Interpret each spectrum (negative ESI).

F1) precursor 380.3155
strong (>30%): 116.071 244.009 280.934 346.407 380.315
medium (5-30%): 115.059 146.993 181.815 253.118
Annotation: The ion is C23H42NO3-. This scan alone may not settle the call. Some main peaks are unassigned, so the spectrum may be mixed. The spectrum may be mixed. It comes off at 2.3 min. CE 35.

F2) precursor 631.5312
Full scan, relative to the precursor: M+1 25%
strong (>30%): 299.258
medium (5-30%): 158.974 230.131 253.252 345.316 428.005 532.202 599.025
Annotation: Tentative formulas, best first: C40H71O5- (score 0.63, explains 65%). Assuming C40H71O5-: assigned ions: 345.316 C24H41O-, 299.258 C18H35O3-, 253.252 C17H33O-. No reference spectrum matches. It comes off at 2.3 min. CE 35.

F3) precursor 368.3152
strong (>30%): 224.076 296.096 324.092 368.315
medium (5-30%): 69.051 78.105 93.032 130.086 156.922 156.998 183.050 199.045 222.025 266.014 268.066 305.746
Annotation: The ion is C22H42NO3-. This scan alone may not settle the call. Some main peaks are unassigned, so the spectrum may be mixed. The spectrum may be mixed. It comes off at 2.3 min. CE 35.

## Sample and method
Sample origin: Homo sapiens
Mass spectrometer: Obitrap ID-X Tribrid
This injection: method: HILIC, negative ESI, metabolomics; clinical group: deceased body donor; material: tibial bone; time: 2-10 days (fresh, pre-placement); decomposition stage: Fresh
Title: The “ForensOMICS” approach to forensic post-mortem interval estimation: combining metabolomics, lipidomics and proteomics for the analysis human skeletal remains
